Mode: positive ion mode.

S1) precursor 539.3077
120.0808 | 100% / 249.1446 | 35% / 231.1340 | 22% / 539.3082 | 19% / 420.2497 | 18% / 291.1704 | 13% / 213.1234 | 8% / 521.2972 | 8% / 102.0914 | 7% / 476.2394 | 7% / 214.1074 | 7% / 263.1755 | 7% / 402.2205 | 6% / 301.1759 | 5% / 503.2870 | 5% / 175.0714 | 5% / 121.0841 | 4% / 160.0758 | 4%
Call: Ion formula probably C26H43N4O8+. Observed at 3.1 min.
Annotated peaks: 539.3082 C26H43N4O8+ (precursor) | 521.2972 C26H41N4O7+ (loss of H2O) | 503.2870 C26H39N4O6+ (loss of 2 H2O) | 476.2394 C24H34N3O7+ (loss of C2H9NO) | 420.2497 C22H34N3O5+ | 301.1759 C14H25N2O5+ | 291.1704 C16H23N2O3+ | 263.1755 C15H23N2O2+ | 249.1446 C10H21N2O5+ | 231.1340 C10H19N2O4+ | 214.1074 C10H16NO4+ | 213.1234 C10H17N2O3+ | 175.0714 C6H11N2O4+ | 160.0758 C10H10NO+ | 120.0808 C8H10N+ | 102.0914 C5H12NO+

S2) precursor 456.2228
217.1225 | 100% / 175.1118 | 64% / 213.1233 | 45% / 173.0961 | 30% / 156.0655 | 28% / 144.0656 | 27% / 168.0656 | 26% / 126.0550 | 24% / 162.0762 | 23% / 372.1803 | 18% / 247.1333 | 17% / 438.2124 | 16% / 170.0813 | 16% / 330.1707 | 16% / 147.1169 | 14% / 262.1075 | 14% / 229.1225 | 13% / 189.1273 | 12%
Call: Ion formula probably C22H34NO9+. Observed at 3.2 min.
Annotated peaks: 438.2124 C22H32NO8+ (loss of H2O) | 372.1803 C21H26NO5+ (loss of CH8O4) | 330.1707 C19H24NO4+ | 262.1075 C14H16NO4+ | 247.1333 C15H19O3+ | 229.1225 C15H17O2+ | 217.1225 C14H17O2+ | 189.1273 C13H17O+ | 175.1118 C12H15O+ | 173.0961 C12H13O+ | 170.0813 C8H12NO3+ | 168.0656 C8H10NO3+ | 162.0762 C6H12NO4+ | 156.0655 C7H10NO3+ | 147.1169 C11H15+ | 144.0656 C6H10NO3+ | 126.0550 C6H8NO2+

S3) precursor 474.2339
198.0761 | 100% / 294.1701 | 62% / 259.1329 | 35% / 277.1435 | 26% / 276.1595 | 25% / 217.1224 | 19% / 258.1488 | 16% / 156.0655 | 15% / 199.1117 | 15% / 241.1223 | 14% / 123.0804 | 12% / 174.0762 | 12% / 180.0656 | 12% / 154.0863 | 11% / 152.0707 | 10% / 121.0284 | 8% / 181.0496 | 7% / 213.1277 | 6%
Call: Ion formula probably C22H36NO10+. Observed at 3.2 min.
Annotated peaks: 294.1701 C16H24NO4+ | 277.1435 C16H21O4+ | 276.1595 C16H22NO3+ | 259.1329 C16H19O3+ | 258.1488 C16H20NO2+ | 241.1223 C16H17O2+ | 217.1224 C14H17O2+ | 213.1277 C15H17O+ | 199.1117 C14H15O+ | 198.0761 C9H12NO4+ | 181.0496 C9H9O4+ | 180.0656 C9H10NO3+ | 174.0762 C7H12NO4+ | 156.0655 C7H10NO3+ | 154.0863 C8H12NO2+ | 152.0707 C8H10NO2+ | 123.0804 C8H11O+ | 121.0284 C7H5O2+

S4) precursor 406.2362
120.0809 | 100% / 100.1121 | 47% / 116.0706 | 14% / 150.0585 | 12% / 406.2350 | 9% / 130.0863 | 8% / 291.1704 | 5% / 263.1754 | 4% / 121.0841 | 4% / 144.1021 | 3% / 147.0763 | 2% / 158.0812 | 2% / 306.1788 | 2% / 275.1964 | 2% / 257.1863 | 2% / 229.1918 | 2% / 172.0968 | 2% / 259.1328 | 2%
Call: Small ions: 130.0863 C6H12NO2+, 120.0809 C8H10N+, 116.0706 C5H10NO2+, 100.1121 C6H14N+. Possible markers: 120.0809 (phenylalanine immonium). No formula scored well. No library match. Observed at 3.2 min.

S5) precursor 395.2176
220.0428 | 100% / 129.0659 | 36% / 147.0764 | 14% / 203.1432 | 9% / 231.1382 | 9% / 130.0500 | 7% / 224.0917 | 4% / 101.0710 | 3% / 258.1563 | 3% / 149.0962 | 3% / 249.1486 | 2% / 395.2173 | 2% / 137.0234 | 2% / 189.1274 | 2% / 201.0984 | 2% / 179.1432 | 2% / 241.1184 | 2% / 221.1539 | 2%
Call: Ion formula probably C18H32N2NaO6+. This scan alone may not settle the call. Some main peaks are unassigned, so the spectrum may be mixed. Observed at 3.2 min.

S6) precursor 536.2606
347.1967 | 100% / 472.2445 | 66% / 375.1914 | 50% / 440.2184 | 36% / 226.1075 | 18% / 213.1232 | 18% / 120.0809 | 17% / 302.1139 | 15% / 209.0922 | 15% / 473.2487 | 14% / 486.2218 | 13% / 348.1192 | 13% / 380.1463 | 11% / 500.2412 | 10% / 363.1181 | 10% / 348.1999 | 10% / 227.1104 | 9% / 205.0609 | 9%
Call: Precursor loses 2 H2O to 500.2412, CH2O2 + H2O to 472.2445. Small ions: 120.0809 C8H10N+. Possible markers: 120.0809 (phenylalanine immonium). Tentative formulas, best first: C26H38N3O9+, score 0.35. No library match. Observed at 3.2 min.

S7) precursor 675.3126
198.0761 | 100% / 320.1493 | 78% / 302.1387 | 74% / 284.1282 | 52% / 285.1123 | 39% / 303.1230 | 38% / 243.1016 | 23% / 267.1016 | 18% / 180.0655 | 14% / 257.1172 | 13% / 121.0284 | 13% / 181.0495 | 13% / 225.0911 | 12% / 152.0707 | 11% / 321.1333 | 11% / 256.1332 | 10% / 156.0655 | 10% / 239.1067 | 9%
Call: Ion formula probably C34H47N2O12+. Another ion of the same compound would help confirm this. Observed at 3.3 min.
Annotated peaks: 321.1333 C17H21O6+ | 320.1493 C17H22NO5+ | 303.1230 C17H19O5+ | 302.1387 C17H20NO4+ | 285.1123 C17H17O4+ | 284.1282 C17H18NO3+ | 267.1016 C17H15O3+ | 257.1172 C16H17O3+ | 256.1332 C16H18NO2+ | 243.1016 C15H15O3+ | 239.1067 C16H15O2+ | 225.0911 C15H13O2+ | 198.0761 C9H12NO4+ | 181.0495 C9H9O4+ | 180.0655 C9H10NO3+ | 156.0655 C7H10NO3+ | 152.0707 C8H10NO2+ | 121.0284 C7H5O2+

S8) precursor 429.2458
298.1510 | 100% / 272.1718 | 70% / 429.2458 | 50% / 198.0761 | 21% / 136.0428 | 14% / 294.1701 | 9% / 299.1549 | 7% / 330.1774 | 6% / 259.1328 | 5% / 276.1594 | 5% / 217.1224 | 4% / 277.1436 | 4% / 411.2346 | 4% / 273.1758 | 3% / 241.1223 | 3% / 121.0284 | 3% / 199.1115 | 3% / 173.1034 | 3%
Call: No formula scored well. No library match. Observed at 3.3 min.

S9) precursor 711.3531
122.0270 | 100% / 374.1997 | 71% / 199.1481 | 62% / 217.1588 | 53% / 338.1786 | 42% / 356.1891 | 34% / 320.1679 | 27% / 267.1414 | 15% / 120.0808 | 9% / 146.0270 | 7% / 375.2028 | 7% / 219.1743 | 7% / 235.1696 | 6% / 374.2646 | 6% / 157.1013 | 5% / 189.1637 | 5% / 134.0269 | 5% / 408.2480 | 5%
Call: Small ions: 157.1013 C12H13+, 120.0808 C8H10N+. No formula scored well. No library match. Observed at 3.3 min.

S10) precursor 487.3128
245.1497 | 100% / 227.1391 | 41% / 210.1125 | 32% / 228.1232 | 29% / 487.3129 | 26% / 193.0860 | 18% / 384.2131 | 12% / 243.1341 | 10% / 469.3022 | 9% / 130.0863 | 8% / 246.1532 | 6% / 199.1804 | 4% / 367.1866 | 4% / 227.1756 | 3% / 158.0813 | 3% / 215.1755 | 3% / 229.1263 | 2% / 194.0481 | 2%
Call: C23H43N4O7+; most likely C23H42N4O7 as [M+H]+. No structure assigned. This scan alone may not settle the call. Observed at 3.3 min.
Annotated peaks: 487.3129 C23H43N4O7+ (precursor) | 469.3022 C23H41N4O6+ (loss of H2O) | 384.2131 C18H30N3O6+ | 245.1497 C11H21N2O4+ | 243.1341 C11H19N2O4+ | 228.1232 C11H18NO4+ | 227.1391 C11H19N2O3+ | 210.1125 C11H16NO3+ | 199.1804 C11H23N2O+ | 193.0860 C11H13O3+ | 130.0863 C6H12NO2+

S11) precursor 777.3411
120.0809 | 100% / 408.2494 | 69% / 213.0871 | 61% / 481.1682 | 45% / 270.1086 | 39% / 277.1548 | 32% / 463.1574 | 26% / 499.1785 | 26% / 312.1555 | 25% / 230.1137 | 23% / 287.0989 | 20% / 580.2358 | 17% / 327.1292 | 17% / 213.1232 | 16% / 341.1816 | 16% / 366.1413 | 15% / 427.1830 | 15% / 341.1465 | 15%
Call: Small ions: 120.0809 C8H10N+. Possible markers: 120.0809 (phenylalanine immonium). No formula scored well. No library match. Observed at 3.3 min.

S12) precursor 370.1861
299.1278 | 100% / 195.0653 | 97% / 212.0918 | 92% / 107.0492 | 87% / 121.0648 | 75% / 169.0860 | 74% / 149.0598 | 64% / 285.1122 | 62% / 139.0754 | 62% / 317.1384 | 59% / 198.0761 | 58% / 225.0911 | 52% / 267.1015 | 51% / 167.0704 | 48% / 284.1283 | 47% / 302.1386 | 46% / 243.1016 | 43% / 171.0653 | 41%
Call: C18H28NO7+; most likely C18H27NO7 as [M+H]+. No structure assigned. Observed at 3.3 min.
Annotated peaks: 317.1384 C18H21O5+ (loss of 2 H2O + NH3) | 302.1386 C17H20NO4+ (loss of CH8O3) | 299.1278 C18H19O4+ (loss of H9NO3) | 285.1122 C17H17O4+ (loss of CH11NO3) | 284.1283 C17H18NO3+ (loss of CH10O4) | 267.1015 C17H15O3+ | 243.1016 C15H15O3+ | 225.0911 C15H13O2+ | 212.0918 C10H14NO4+ | 198.0761 C9H12NO4+ | 195.0653 C10H11O4+ | 171.0653 C8H11O4+ | 169.0860 C9H13O3+ | 167.0704 C9H11O3+ | 149.0598 C9H9O2+ | 139.0754 C8H11O2+ | 121.0648 C8H9O+ | 107.0492 C7H7O+

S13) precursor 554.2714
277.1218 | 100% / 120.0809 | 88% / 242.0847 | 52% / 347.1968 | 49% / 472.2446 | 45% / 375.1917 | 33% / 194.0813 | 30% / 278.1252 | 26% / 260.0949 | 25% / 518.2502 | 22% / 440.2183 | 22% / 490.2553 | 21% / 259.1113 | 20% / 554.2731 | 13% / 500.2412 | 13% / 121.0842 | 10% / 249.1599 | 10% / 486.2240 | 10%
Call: Precursor loses 2 H2O to 518.2502, 3 H2O to 500.2412, CH2O2 + H2O to 490.2553. Small ions: 120.0809 C8H10N+. Possible markers: 120.0809 (phenylalanine immonium). Tentative formulas, best first: C26H40N3O10+, score 0.27. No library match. Observed at 3.3 min.

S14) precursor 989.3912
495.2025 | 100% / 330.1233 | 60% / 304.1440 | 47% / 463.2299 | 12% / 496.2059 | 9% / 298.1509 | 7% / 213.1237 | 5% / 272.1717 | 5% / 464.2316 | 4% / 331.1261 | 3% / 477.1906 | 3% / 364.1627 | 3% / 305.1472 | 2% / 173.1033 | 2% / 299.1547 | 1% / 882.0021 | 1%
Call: Ion formula probably C42H61N12O12S2+. Another ion of the same compound would help confirm this. Observed at 3.4 min.
Annotated peaks: 272.1717 C11H22N5O3+

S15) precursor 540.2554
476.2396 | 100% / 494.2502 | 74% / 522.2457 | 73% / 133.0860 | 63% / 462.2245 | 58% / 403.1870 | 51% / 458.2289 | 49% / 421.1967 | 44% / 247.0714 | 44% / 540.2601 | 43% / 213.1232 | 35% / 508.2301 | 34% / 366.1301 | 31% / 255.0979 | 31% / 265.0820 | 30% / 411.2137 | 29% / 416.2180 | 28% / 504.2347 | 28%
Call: Precursor loses H2O to 522.2457, CH4O to 508.2301, CH2O2 to 494.2502, CH2O2 + H2O to 476.2396. Tentative formulas, best first: C25H38N3O10+, score 0.62; C26H42N3O5S2+, score 0.13. Top candidate: [M+H]+ of C25H37N3O10. Under C25H38N3O10+: main product ions: 522.2457 C25H36N3O9+, 508.2301 C24H34N3O9+, 504.2347 C25H34N3O8+, 494.2502 C24H36N3O8+, 476.2396 C24H34N3O7+, 462.2245 C23H32N3O7+, 458.2289 C24H32N3O6+, 421.1967 C21H29N2O7+, 416.2180 C22H30N3O5+, 411.2137 C20H31N2O7+, 403.1870 C21H27N2O6+, 366.1301 C16H20N3O7+, 265.0820 C12H13N2O5+, 255.0979 C11H15N2O5+, 247.0714 C12H11N2O4+, 213.1232 C10H17N2O3+, 133.0860 C6H13O3+. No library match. Observed at 3.5 min.

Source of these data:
Organism or sample type: Streptomyces sp.
MS platform: Q Exactive
Extract: methanol
Method: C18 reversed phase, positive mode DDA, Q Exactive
Medium: ISP-2 agar
Time: 14 days
Material: culture extract
Dataset: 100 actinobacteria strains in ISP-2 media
